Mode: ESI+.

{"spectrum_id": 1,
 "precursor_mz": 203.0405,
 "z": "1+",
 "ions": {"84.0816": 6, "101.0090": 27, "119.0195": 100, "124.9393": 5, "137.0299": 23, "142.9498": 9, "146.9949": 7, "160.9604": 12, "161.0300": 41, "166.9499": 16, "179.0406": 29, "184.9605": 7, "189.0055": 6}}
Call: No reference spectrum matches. No confident formula. Neutral losses: C2H2O to 161.0300. Retention 0.6 min.

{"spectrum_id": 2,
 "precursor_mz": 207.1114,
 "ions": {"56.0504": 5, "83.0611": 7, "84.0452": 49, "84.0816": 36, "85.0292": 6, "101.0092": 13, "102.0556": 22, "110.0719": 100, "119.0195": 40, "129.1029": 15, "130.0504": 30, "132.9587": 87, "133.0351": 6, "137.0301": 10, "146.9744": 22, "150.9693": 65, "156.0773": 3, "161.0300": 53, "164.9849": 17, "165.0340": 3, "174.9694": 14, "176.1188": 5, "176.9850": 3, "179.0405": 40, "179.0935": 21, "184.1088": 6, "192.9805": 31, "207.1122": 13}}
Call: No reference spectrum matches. No confident formula. Small ions: 129.1029 C6H13N2O+, 102.0556 C4H8NO2+, 85.0292 C4H5O2+, 84.0452 C4H6NO+, 83.0611 C4H7N2+. Commonly read as 84.0452 (glutamate or glutamine fragment), though other structures fit. Retention 0.6 min.

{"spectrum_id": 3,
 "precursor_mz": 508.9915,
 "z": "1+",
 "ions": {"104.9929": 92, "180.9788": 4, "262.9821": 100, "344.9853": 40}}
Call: Likely inorganic or metal-containing ion. Retention 0.7 min.

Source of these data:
Species: Pseudomonas putida
MS platform: Q Exactive
Preparation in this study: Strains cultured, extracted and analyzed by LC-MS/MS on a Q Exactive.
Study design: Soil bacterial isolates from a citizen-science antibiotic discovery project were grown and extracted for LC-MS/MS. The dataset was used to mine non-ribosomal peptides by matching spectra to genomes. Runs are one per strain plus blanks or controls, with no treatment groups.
Strain: 16YSM-E48
Data set: Tiny Earth JGI strains Batch 1
